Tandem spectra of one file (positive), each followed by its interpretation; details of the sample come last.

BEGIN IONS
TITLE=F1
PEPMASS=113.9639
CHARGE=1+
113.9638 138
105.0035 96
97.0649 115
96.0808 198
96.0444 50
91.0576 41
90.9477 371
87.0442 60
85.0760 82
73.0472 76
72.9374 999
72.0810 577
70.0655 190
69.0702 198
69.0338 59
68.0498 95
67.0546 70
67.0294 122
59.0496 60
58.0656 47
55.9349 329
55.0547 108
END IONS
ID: Probably not a sample metabolite as such: iron adduct ion, FeC2H4NO+. This scan alone may not settle the call. Estimated probability 0.95. Retention 52 s.

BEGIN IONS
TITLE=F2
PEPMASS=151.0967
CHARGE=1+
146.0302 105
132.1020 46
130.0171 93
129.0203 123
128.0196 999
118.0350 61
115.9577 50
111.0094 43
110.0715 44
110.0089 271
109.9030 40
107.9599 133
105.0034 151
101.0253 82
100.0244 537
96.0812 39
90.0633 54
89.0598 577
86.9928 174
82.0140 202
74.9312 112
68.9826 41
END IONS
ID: Composition C6H15O4+; not identified further. Some main peaks are unassigned, so the spectrum may be mixed. Retention 40 s.

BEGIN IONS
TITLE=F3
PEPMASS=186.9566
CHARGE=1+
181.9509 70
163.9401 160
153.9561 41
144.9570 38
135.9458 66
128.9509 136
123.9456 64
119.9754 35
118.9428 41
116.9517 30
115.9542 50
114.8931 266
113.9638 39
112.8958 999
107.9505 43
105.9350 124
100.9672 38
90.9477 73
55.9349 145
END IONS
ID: Likely inorganic or metal-containing ion. Estimated probability 0.80. Retention 39 s.

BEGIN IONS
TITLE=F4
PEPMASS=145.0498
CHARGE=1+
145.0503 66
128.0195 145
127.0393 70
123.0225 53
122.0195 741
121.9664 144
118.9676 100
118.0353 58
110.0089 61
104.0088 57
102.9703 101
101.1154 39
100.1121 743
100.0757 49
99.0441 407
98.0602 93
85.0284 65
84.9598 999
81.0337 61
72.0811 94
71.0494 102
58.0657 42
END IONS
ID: Composition C6H9O4+; not identified further. Some main peaks are unassigned, so the spectrum may be mixed. Retention 32 s.

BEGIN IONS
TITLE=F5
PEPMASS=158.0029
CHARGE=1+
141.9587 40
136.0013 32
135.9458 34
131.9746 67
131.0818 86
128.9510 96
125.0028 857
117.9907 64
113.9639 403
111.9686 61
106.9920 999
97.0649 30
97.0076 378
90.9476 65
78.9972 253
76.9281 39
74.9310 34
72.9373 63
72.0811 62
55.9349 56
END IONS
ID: No annotation. Retention 45 s.

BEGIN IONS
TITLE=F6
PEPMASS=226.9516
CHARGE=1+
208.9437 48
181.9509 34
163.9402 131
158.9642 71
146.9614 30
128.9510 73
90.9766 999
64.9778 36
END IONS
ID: Likely inorganic or metal-containing ion. Estimated probability 0.80. Retention 30 s.

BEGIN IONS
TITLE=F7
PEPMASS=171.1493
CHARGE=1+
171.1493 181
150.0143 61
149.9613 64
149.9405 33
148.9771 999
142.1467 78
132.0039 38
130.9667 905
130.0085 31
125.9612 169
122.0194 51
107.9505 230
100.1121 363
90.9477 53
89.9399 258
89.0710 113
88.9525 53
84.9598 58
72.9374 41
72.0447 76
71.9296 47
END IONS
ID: Tentative composition C9H19N2O+. Some main peaks are unassigned, so the spectrum may be mixed. Retention 31 s.

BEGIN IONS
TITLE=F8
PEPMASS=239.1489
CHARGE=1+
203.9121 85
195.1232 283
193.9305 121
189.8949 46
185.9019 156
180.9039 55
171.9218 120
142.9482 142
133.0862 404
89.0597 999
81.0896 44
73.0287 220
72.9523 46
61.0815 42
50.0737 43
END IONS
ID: Likely pentaethylene glycol, OCCOCCOCCOCCOCCO (C10H22O6, [M+H]+). Class: Organooxygen compounds. Estimated probability 0.78. Retention 60 s.
Peak assignments: 195.1232 C8H19O5+ (loss of C2H4O); 133.0862 C6H13O3+ (piece *CCOCCOCCO); 89.0597 C4H9O2+ (piece *CCOCCO); 73.0287 C3H5O2+
Ranked candidates for C10H22O6 [M+H]+: pentaethylene glycol, OCCOCCOCCOCCOCCO, p=0.78; other, p=0.22

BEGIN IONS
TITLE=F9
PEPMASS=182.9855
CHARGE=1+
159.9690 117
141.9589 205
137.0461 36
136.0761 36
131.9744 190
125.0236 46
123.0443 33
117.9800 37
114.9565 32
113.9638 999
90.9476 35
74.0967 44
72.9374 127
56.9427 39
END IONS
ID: Likely inorganic or metal-containing ion. Estimated probability 0.80. Retention 43 s.

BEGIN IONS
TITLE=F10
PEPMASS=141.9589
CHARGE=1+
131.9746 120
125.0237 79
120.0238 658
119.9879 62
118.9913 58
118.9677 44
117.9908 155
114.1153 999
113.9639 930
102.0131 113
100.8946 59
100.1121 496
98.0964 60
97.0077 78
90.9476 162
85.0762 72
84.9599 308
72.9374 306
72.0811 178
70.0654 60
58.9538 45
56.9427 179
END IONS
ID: Likely inorganic or metal-containing ion. Estimated probability 0.80. Retention 39 s.

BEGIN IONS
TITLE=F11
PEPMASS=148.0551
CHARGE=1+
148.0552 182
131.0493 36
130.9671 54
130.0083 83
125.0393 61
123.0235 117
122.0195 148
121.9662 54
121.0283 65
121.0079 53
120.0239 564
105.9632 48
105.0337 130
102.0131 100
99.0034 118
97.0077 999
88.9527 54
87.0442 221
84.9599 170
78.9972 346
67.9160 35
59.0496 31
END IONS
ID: Neutral losses: C2H4 to 120.0239. By mass alone: 87.0442 C4H7O2+. Retention 57 s.

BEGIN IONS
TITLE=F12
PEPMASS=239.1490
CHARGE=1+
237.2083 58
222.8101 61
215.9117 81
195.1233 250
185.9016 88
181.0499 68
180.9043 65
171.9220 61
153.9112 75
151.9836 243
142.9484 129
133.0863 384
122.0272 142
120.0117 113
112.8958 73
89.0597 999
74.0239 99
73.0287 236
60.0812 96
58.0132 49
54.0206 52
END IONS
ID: Likely pentaethylene glycol, OCCOCCOCCOCCOCCO (C10H22O6, [M+H]+). Estimated probability 0.72. Retention 40 s.
Peak assignments: 195.1233 C8H19O5+ (loss of C2H4O); 133.0863 C6H13O3+ (piece *CCOCCOCCO); 89.0597 C4H9O2+ (piece *CCOCCO); 73.0287 C3H5O2+
Ranked candidates for C10H22O6 [M+H]+: pentaethylene glycol, OCCOCCOCCOCCOCCO, p=0.72; other, p=0.28

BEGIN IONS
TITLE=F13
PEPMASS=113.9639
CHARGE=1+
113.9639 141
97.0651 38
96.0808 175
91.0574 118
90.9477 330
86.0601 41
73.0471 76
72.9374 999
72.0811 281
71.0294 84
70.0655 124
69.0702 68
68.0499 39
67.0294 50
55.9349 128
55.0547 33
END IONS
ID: Probably not a sample metabolite as such: iron adduct ion, FeC2H4NO+. Estimated probability 0.97. Retention 63 s.

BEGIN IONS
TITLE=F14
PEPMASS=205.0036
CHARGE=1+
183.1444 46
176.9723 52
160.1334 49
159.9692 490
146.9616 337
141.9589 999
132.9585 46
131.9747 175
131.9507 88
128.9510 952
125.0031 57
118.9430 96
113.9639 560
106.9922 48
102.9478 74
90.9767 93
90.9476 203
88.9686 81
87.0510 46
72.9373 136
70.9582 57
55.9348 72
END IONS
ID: Likely inorganic or metal-containing ion. Estimated probability 0.80. Retention 57 s.

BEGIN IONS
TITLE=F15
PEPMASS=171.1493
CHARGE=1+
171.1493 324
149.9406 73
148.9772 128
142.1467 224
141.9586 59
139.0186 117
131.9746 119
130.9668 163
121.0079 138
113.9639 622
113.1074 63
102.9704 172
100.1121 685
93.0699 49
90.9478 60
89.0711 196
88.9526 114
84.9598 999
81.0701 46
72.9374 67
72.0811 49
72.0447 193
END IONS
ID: Tentative composition C9H19N2O+. Some main peaks are unassigned, so the spectrum may be mixed. Retention 57 s.

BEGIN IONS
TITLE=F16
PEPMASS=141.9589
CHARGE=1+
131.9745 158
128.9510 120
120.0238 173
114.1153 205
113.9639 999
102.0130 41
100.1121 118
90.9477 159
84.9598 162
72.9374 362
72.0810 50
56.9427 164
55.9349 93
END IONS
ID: Likely inorganic or metal-containing ion. Estimated probability 0.80. Retention 60 s.

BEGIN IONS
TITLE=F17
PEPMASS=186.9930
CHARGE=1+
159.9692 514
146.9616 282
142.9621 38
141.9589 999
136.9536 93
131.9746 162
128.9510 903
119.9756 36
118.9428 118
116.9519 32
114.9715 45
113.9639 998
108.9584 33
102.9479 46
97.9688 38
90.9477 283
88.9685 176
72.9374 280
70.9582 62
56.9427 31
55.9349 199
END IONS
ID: Likely inorganic or metal-containing ion. Estimated probability 0.80. Retention 57 s.

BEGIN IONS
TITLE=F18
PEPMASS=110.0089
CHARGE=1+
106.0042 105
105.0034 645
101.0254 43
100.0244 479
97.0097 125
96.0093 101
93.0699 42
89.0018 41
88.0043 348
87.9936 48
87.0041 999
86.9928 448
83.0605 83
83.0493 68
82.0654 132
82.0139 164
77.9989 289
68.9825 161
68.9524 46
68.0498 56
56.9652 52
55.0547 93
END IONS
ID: Probably not a sample metabolite as such: magnesium adduct ion, MgC3H4NO2+. Estimated probability 0.96. Retention 58 s.

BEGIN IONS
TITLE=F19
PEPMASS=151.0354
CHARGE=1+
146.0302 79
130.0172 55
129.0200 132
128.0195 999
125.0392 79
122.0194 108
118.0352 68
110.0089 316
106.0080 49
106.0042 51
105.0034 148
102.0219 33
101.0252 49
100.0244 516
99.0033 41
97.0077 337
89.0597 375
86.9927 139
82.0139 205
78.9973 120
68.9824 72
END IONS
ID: Probably not a sample metabolite as such: magnesium adduct ion, MgC5H7N2O2+. This scan alone may not settle the call. Estimated probability 0.77. Retention 56 s.

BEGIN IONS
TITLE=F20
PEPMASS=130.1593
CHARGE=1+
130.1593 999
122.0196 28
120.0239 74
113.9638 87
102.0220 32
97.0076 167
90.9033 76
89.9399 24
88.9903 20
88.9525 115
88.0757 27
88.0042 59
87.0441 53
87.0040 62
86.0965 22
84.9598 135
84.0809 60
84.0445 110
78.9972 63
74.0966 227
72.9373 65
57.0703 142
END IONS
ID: Tentative composition C8H20N+. Retention 49 s.

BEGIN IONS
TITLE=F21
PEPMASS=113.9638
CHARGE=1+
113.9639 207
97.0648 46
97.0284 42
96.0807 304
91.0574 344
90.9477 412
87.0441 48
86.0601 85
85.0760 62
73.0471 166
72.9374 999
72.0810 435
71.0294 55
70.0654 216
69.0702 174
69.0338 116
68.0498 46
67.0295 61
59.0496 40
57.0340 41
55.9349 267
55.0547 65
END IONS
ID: Probably not a sample metabolite as such: iron adduct ion, FeC2H4NO+. Estimated probability 0.97. Retention 42 s.

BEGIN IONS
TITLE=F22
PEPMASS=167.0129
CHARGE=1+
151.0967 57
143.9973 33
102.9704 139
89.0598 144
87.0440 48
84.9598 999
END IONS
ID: Likely inorganic or metal-containing ion. Estimated probability 0.80. Retention 55 s.

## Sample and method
Acquired on: Q Exactive
Study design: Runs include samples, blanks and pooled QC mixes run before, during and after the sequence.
Project: Laboratory UC Berkeley Metabolomics
